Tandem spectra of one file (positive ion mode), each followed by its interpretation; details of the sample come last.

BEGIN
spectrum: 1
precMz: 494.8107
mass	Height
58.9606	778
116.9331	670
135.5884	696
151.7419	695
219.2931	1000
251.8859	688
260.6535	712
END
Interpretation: Likely inorganic or metal-containing ion. This scan alone may not settle the call. Eluted at 9.4 min. CE 50.

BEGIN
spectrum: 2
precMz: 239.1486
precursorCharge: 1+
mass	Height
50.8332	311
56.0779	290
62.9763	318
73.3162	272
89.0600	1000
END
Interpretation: [M+H]+ of C10H22O6; best candidate, uncertain: pentaethylene glycol, OCCOCCOCCOCCOCCO. Some main peaks are unassigned, so the spectrum may be mixed. Eluted at 9.5 min. CE 50.

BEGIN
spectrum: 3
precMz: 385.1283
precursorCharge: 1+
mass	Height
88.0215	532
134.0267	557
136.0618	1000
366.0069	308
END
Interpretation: Peaks explained: 136.0618 C5H6N5+, 134.0267 C4H8NO2S+, 88.0215 C3H6NS+. [M+H]+ of C14H20N6O5S, probably S-adenosylhomocysteine, Nc1ncnc2c1ncn2C1OC(CSCCC(N)C(=O)O)C(O)C1O. Likely class: 5'-deoxyribonucleosides. Eluted at 9.5 min. CE 50.
Ranked candidates for C14H20N6O5S [M+H]+: S-adenosylhomocysteine, Nc1ncnc2c1ncn2C1OC(CSCCC(N)C(=O)O)C(O)C1O (0.83); not listed (0.17)

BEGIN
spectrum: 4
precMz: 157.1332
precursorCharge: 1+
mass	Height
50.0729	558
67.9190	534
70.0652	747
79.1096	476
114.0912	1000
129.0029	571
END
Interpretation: Fragments: 114.0912 C6H12NO+, 70.0652 C4H8N+. Best ion formula, uncertain: C8H17N2O+. Some main peaks are unassigned, so the spectrum may be mixed. Eluted at 9.5 min. CE 50.

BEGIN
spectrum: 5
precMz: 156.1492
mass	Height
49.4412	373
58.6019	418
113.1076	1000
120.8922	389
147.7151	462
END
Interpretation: Composition C8H18N3+; not identified further. This scan alone may not settle the call. Some main peaks are unassigned, so the spectrum may be mixed. Eluted at 9.5 min. CE 50.

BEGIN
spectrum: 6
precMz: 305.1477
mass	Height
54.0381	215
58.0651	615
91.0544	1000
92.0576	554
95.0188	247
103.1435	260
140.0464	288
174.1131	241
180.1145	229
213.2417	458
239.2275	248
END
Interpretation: Fragments with one fitting formula: 91.0544 C7H7+, 58.0651 C3H8N+. Often a marker: 91.0544 (benzyl or tropylium); isomers are possible. No formula scored well. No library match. The spectrum may be mixed. Eluted at 9.5 min. CE 50.

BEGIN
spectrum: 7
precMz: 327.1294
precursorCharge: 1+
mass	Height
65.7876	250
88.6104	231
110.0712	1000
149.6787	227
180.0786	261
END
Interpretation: Ion C13H19N4O6+, likely [M+H]+ of C13H18N4O6; structure open. This scan alone may not settle the call. Eluted at 9.5 min. CE 50.
Ranked candidates for C13H18N4O6 [M+H]+: CC(=O)NC(Cc1cnc[nH]1)C(=O)NC(CCC(=O)O)C(=O)O (in silico) (0.13); not listed (0.87)

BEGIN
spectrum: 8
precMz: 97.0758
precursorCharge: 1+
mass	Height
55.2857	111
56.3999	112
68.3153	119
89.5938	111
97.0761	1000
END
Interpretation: Composition C5H9N2+; not identified further. This scan alone may not settle the call. Eluted at 9.5 min. CE 50.

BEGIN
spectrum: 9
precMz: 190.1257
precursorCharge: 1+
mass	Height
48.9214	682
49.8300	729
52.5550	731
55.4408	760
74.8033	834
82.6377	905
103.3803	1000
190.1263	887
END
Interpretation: Best ion formula, uncertain: C9H20NOS+. This scan alone may not settle the call. Some main peaks are unassigned, so the spectrum may be mixed. Eluted at 9.5 min. CE 50.

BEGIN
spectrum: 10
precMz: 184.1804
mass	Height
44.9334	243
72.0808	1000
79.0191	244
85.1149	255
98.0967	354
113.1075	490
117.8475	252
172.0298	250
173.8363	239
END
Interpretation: Fragments: 113.1075 C6H13N2+, 98.0967 C6H12N+, 72.0808 C4H10N+. Best ion formula, uncertain: C10H22N3+. Eluted at 9.5 min. CE 50.

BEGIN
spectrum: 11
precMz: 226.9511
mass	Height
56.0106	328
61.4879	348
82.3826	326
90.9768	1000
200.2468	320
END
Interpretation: Likely salt cluster ion: C3HO4F3Na3+. This scan alone may not settle the call. Eluted at 9.5 min. CE 50.

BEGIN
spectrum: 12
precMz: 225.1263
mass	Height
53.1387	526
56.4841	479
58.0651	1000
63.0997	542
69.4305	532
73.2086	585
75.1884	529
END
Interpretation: Composition C8H21N2O3S+; not identified further. This scan alone may not settle the call. Some main peaks are unassigned, so the spectrum may be mixed. Eluted at 9.5 min. CE 50.

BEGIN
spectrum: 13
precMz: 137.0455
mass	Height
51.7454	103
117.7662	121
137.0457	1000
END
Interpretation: Best ion formula, uncertain: C5H5N4O+. This scan alone may not settle the call. Eluted at 9.5 min. CE 50.

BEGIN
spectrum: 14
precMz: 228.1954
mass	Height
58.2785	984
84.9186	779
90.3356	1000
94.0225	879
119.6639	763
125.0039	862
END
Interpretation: Composition C13H26NO2+; not identified further. Some main peaks are unassigned, so the spectrum may be mixed. Eluted at 9.5 min. CE 50.

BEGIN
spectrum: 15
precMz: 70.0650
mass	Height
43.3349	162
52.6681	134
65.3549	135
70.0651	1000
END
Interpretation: Composition C4H8N+; not identified further. May be an in-source fragment. Eluted at 9.5 min. CE 50.

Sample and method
Organism or sample type: Plasmodium falciparum in human red blood cells
Acquired on: Thermo Orbitrap Exploris 240
Strain: PfD7-GFP
Material: red blood cells
Dose: 41 µM
Health: infected
Time: 12 h
This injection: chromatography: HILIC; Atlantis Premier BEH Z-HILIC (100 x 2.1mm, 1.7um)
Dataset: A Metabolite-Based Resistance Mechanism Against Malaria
